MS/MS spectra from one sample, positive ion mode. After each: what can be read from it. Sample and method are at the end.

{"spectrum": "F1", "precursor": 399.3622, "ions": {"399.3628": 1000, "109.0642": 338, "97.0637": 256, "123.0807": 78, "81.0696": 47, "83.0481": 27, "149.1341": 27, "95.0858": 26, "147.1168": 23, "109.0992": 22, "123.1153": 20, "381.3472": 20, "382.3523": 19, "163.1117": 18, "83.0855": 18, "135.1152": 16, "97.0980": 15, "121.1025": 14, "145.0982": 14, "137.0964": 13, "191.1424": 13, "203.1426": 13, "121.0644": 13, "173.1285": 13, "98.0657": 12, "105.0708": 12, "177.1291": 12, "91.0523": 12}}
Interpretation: Tentatively campest-4-en-3-one, CC(C)C(C)CCC(C)C1CCC2C3CCC4=CC(=O)CCC4(C)C3CCC12C (C28H46O, [M+H]+). Likely class: Steroids and steroid derivatives. Confidence 0.69. Observed at 9.1 min.
Assigned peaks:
  81.0696 C6H9+
  83.0481 C5H7O+
  83.0855 C6H11+
  95.0858 C7H11+
  97.0637 C6H9O+
  109.0642 C7H9O+
  123.0807 C8H11O+
  123.1153 C9H15+
  147.1168 C11H15+
  163.1117 C11H15O+
  399.3628 C28H47O+ precursor
Structure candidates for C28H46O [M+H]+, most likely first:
  0.69 campest-4-en-3-one, CC(C)C(C)CCC(C)C1CCC2C3CCC4=CC(=O)CCC4(C)C3CCC12C
  0.03 CCC(C)CCCC(C)C1CCC2C3CCC4=CC(=O)CCC4(C)C3CCC12C
  0.28 other

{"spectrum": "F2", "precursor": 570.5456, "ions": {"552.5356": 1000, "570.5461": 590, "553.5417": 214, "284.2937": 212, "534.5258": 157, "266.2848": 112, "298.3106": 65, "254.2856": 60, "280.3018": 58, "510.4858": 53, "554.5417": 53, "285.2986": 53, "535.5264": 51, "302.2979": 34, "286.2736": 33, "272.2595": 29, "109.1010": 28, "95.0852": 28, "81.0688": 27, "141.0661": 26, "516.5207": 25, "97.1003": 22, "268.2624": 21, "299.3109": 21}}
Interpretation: Tentatively the lipid Cer 35:0;O3 (C35H71NO4, [M+H]+). Confidence 0.52. Observed at 9.1 min.
Assigned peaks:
  284.2937 C18H38NO+
  298.3106 C19H40NO+
  510.4858 C32H64NO3+
  552.5356 C35H70NO3+
  570.5461 C35H72NO4+ precursor

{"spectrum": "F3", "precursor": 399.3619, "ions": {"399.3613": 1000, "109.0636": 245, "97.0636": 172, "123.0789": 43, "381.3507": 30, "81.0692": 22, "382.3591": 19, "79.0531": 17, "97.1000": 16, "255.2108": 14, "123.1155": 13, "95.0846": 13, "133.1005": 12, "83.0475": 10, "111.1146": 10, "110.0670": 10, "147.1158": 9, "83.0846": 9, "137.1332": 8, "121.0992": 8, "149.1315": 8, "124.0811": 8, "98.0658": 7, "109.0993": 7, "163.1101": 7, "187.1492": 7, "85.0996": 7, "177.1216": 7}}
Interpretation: Tentatively campest-4-en-3-one, CC(C)C(C)CCC(C)C1CCC2C3CCC4=CC(=O)CCC4(C)C3CCC12C (C28H46O, [M+H]+). Likely class: Steroids and steroid derivatives. Confidence 0.69. Observed at 9.1 min.
Assigned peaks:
  79.0531 C6H7+
  81.0692 C6H9+
  95.0846 C7H11+
  97.0636 C6H9O+
  97.1000 C7H13+
  109.0636 C7H9O+
  123.1155 C9H15+
  133.1005 C10H13+
  255.2108 C19H27+
  381.3507 C28H45+
  399.3613 C28H47O+ precursor
Structure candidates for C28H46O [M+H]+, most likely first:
  0.69 campest-4-en-3-one, CC(C)C(C)CCC(C)C1CCC2C3CCC4=CC(=O)CCC4(C)C3CCC12C
  0.03 CCC(C)CCCC(C)C1CCC2C3CCC4=CC(=O)CCC4(C)C3CCC12C
  0.28 other

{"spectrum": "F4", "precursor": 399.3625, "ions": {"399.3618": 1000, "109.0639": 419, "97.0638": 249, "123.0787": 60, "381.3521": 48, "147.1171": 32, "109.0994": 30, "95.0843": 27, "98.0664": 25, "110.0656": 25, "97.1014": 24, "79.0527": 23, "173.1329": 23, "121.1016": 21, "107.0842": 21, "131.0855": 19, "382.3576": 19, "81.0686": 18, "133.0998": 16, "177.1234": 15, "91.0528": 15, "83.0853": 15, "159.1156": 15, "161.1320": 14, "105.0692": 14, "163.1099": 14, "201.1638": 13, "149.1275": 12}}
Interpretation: Tentatively campest-4-en-3-one, CC(C)C(C)CCC(C)C1CCC2C3CCC4=CC(=O)CCC4(C)C3CCC12C (C28H46O, [M+H]+). Likely class: Steroids and steroid derivatives. Confidence 0.68. Observed at 9.1 min.
Assigned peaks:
  81.0686 C6H9+
  95.0843 C7H11+
  97.0638 C6H9O+
  97.1014 C7H13+
  107.0842 C8H11+
  109.0639 C7H9O+
  121.1016 C9H13+
  131.0855 C10H11+
  147.1171 C11H15+
  381.3521 C28H45+
  399.3618 C28H47O+ precursor
Structure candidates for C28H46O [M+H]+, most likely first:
  0.68 campest-4-en-3-one, CC(C)C(C)CCC(C)C1CCC2C3CCC4=CC(=O)CCC4(C)C3CCC12C
  0.03 CCC(C)CCCC(C)C1CCC2C3CCC4=CC(=O)CCC4(C)C3CCC12C
  0.29 other

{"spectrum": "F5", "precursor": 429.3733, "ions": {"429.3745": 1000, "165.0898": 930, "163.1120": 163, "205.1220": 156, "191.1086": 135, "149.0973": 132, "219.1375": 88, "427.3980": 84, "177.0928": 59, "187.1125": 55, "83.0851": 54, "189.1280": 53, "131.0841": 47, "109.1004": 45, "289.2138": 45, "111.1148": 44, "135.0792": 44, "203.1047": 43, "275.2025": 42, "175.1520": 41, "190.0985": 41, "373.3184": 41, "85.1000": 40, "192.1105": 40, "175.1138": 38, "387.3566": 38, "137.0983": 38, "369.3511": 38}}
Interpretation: Candidate ion formulas, none certain: C29H49O2+ 0.76. Assuming C29H49O2+: fragment formulas: 369.3511 C27H45+, 289.2138 C19H29O2+, 219.1375 C14H19O2+, 205.1220 C13H17O2+, 203.1047 C13H15O2+, 165.0898 C10H13O2+, 163.1120 C11H15O+, 135.0792 C9H11O+, 131.0841 C10H11+, 109.1004 C8H13+, 85.1000 C6H13+, 83.0851 C6H11+. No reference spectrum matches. Observed at 9.1 min.

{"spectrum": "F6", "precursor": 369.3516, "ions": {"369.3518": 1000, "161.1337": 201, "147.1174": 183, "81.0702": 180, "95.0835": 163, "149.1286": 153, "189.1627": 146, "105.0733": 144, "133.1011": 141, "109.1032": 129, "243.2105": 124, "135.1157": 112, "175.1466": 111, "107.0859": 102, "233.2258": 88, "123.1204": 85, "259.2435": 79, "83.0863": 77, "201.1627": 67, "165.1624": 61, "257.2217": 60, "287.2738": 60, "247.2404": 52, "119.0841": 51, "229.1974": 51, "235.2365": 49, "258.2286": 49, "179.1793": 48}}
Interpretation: Composition C27H45+; not identified further. This scan alone may not settle the call. Observed at 9.1 min.

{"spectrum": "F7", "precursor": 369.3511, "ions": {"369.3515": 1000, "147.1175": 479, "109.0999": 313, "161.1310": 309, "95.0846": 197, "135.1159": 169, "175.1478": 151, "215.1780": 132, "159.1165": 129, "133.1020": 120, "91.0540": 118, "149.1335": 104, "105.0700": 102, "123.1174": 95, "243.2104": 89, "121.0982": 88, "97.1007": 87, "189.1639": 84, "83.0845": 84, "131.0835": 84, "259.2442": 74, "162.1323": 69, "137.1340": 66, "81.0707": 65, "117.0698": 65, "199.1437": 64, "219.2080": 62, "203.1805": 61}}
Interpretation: Composition C27H45+; not identified further. May be an in-source fragment. Confidence 1.00. Observed at 9.1 min.
Assigned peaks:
  83.0845 C6H11+
  91.0540 C7H7+
  95.0846 C7H11+
  97.1007 C7H13+
  105.0700 C8H9+
  109.0999 C8H13+
  117.0698 C9H9+
  135.1159 C10H15+
  159.1165 C12H15+
  161.1310 C12H17+
  175.1478 C13H19+
  189.1639 C14H21+
  215.1780 C16H23+
  243.2104 C18H27+
  369.3515 C27H45+ precursor

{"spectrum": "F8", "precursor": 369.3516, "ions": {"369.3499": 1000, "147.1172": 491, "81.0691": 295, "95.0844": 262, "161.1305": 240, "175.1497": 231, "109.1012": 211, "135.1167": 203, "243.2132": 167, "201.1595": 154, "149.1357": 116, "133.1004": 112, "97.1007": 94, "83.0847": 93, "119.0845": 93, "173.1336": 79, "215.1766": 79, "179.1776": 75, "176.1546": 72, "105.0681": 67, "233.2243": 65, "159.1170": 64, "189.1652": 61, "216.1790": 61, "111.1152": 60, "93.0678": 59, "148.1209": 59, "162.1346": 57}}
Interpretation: Tentatively 5-beta-cholestan-3-beta,6-beta-diol, CC(C)CCCC(C)C1CCC2C3CC(O)C4CC(O)CCC4(C)C3CCC12C or a related isomer (C27H48O2, [M+H-2H2O]+). Likely class: Steroids and steroid derivatives. Confidence 0.66. Observed at 9.2 min.
Assigned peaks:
  81.0691 C6H9+
  83.0847 C6H11+
  95.0844 C7H11+
  97.1007 C7H13+
  109.1012 C8H13+
  119.0845 C9H11+
  133.1004 C10H13+
  135.1167 C10H15+
  147.1172 C11H15+
  159.1170 C12H15+
  179.1776 C13H23+
  233.2243 C17H29+
  369.3499 C27H45+ precursor
Structure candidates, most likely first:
  0.30 Cholesterol, CC(C)CCCC(C)C1CCC2C3CC=C4CC(O)CCC4(C)C3CCC12C as [M+H-H2O]+
  0.05 5-beta-cholestan-3-beta,6-beta-diol, CC(C)CCCC(C)C1CCC2C3CC(O)C4CC(O)CCC4(C)C3CCC12C as [M+H-2H2O]+
  0.65 other

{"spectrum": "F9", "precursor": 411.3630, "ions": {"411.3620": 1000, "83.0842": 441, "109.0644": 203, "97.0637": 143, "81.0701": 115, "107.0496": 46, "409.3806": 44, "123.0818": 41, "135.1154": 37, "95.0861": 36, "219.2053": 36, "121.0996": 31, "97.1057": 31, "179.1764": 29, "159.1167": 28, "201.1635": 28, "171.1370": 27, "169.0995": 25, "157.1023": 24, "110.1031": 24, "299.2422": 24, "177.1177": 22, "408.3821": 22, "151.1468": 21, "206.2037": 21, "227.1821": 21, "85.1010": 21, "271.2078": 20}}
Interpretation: Best ion formula, uncertain: C29H47O+. This scan alone may not settle the call. Confidence 0.85. Observed at 9.2 min.
Assigned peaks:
  81.0701 C6H9+
  83.0842 C6H11+
  85.1010 C6H13+
  97.0637 C6H9O+
  107.0496 C7H7O+
  109.0644 C7H9O+
  135.1154 C10H15+
  151.1468 C11H19+
  159.1167 C12H15+
  169.0995 C13H13+
  201.1635 C15H21+
  411.3620 C29H47O+ precursor
Structure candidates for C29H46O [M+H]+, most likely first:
  0.10 Stigmasta-4,22-dien-3-one, CCC(C=CC(C)C1CCC2C3CCC4=CC(=O)CCC4(C)C3CCC12C)C(C)C
  0.08 C=C(CCC(C)C1CCC2C3CCC4=CC(=O)CCC4(C)C3CCC12C)C(C)(C)C
  0.04 CC(C)=C(C)CCC(C)C1CCC2C3C(C)CC4=CC(=O)CCC4(C)C3CCC12C
  0.03 C=C(C)C(C)(C)CCC(C)C1CCC2C3CCC4=CC(=O)CCC4(C)C3CCC12C
  0.03 CCC(=CCC(C)C1CCC2C3CCC4=CC(=O)CCC4(C)C3CCC12C)C(C)C
  0.72 other

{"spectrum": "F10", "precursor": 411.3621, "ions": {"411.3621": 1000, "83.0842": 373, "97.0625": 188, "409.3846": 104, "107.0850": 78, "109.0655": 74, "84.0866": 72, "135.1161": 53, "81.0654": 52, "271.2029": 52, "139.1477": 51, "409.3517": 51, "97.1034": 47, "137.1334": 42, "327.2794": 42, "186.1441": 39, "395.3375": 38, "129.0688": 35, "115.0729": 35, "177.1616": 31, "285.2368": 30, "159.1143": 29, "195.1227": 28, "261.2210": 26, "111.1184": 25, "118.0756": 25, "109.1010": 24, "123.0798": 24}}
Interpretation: Best ion formula, uncertain: C29H47O+. Observed at 9.2 min.

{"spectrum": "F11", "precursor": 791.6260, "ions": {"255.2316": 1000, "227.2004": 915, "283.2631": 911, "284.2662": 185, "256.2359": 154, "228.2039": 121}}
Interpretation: Best ion formula, uncertain: C44H87O11+. Another ion of the same compound would help confirm this. Confidence 0.83. Observed at 9.2 min.
Assigned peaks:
  227.2004 C14H27O2+
  255.2316 C16H31O2+
  283.2631 C18H35O2+

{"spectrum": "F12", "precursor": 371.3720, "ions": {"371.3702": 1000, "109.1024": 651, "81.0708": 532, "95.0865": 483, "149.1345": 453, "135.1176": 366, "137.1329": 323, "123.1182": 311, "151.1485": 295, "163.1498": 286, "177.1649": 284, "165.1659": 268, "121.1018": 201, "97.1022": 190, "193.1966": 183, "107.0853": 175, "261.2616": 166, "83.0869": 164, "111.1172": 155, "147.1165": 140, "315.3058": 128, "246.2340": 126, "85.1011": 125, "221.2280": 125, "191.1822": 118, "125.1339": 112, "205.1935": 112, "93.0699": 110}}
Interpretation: Fragments with one fitting formula: 147.1165 C11H15+, 111.1172 C8H15+, 107.0853 C8H11+, 93.0699 C7H9+, 85.1011 C6H13+. No formula scored well. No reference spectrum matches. Observed at 9.4 min.

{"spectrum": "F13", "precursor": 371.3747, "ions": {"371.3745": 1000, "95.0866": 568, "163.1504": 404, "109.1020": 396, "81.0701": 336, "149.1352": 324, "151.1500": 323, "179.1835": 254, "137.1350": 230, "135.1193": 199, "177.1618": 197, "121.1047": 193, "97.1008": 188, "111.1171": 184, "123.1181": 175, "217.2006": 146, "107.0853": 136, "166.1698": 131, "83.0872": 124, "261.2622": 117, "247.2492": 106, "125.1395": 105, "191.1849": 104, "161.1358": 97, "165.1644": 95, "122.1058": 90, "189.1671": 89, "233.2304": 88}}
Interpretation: Fragments with one fitting formula: 111.1171 C8H15+, 107.0853 C8H11+, 97.1008 C7H13+, 81.0701 C6H9+. No formula scored well. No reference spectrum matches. Observed at 9.4 min.

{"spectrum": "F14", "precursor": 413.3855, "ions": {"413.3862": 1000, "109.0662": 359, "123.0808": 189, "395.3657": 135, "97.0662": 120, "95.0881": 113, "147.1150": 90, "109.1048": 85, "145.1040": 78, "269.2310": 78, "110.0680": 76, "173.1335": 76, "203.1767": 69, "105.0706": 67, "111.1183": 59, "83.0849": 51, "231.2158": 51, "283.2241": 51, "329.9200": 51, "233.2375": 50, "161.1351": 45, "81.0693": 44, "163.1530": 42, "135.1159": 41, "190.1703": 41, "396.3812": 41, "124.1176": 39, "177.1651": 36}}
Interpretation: Fragments with one fitting formula: 135.1159 C10H15+, 123.0808 C8H11O+, 83.0849 C6H11+, 81.0693 C6H9+. No formula scored well. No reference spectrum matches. Observed at 9.4 min.

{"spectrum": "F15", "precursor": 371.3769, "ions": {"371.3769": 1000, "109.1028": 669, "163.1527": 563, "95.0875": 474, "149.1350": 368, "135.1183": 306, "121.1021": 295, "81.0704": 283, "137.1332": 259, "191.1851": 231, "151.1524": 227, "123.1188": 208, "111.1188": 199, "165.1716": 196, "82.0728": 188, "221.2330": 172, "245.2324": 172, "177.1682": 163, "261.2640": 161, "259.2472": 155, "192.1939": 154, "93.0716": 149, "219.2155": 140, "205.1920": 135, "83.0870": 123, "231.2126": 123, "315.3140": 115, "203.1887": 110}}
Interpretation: Losses from the precursor: C4H8 to 315.3140. Fragments with one fitting formula: 81.0704 C6H9+. No formula scored well. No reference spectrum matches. Observed at 9.4 min.

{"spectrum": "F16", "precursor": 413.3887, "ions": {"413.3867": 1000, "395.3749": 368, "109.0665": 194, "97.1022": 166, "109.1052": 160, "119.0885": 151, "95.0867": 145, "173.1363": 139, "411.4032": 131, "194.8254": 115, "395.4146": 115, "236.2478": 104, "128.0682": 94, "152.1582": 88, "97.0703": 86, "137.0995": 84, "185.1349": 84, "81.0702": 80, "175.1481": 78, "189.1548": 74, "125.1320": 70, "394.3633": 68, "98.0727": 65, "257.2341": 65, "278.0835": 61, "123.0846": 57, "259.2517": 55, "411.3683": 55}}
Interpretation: Fragments with one fitting formula: 125.1320 C9H17+, 81.0702 C6H9+. No formula scored well. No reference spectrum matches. Observed at 9.4 min.

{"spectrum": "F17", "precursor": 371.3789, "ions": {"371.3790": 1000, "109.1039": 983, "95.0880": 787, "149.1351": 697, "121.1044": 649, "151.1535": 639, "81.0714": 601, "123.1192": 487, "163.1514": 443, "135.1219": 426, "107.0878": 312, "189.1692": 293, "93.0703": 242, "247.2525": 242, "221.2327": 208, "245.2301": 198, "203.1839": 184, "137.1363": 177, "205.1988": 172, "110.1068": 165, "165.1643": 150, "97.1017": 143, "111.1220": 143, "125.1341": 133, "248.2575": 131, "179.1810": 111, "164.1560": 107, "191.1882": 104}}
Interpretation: Fragments with one fitting formula: 93.0703 C7H9+. No formula scored well. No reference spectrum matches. Observed at 9.4 min.

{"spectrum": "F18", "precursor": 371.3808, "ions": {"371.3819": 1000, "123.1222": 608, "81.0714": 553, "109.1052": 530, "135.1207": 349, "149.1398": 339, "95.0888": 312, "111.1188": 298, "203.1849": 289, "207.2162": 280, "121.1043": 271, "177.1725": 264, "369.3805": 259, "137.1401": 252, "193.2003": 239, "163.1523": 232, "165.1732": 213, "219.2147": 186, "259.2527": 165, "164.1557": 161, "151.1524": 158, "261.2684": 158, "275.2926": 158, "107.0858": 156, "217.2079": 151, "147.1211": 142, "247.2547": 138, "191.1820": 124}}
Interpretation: Fragments with one fitting formula: 149.1398 C5H17N4O+, 107.0858 C8H11+. No formula scored well. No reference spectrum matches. Observed at 9.4 min.

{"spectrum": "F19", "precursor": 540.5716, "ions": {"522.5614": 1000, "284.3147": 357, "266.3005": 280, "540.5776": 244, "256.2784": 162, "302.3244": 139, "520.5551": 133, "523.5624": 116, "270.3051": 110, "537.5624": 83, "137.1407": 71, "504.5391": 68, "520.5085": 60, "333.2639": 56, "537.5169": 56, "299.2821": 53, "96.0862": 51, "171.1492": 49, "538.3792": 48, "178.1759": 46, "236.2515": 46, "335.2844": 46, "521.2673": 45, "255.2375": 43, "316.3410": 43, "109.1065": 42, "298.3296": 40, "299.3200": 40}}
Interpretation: Best ion formula, uncertain: C35H74NO2+. Observed at 9.5 min.

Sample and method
Organism or sample type: Homo sapiens
Acquired on: maXis
Study design: Stool or swab samples from American Gut Project participants were compared by dietary plant diversity: people eating more than 30 types of plants per week versus fewer than 10. Untargeted LC-MS data were processed with MZmine for feature-based molecular networking.
Method: maXis QTOF LC-MS
Project: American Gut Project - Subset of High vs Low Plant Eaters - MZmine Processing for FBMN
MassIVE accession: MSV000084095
